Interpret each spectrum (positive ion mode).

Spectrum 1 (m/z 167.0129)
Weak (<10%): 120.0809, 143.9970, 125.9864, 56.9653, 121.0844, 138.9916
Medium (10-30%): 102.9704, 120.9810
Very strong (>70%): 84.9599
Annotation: Likely calcium adduct ion: CaC5H7N2O2+. RT 4.4 min.

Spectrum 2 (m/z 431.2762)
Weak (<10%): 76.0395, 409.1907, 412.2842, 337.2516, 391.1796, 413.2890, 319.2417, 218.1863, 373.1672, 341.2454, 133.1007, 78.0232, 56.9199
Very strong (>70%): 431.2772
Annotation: The ion is C24H40NaO5+. This scan alone may not settle the call. RT 4.5 min.

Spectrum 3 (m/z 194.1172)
Weak (<10%): 89.0597, 107.0492, 111.9682, 133.0861, 135.1162, 136.0477, 166.8197, 62.9270
Medium (10-30%): 58.0656 [C3H8N+]
Strong (30-70%): 135.0442 [C8H7O2+ (C3H9N lost)]
Very strong (>70%): 194.1178 [C11H16NO2+ (precursor)]
Annotation: Tentatively (4-carboxyphenyl)methyl-trimethylazanium, C[N+](C)(C)Cc1ccc(C(=O)O)cc1 (C11H16NO2, [M]+). RT 4.5 min.
Possible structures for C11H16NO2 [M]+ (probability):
  0.58 (4-carboxyphenyl)methyl-trimethylazanium, C[N+](C)(C)Cc1ccc(C(=O)O)cc1
  0.06 (3-carboxyphenyl)methyl-trimethylazanium, C[N+](C)(C)Cc1cccc(C(=O)O)c1
  0.36 none of these
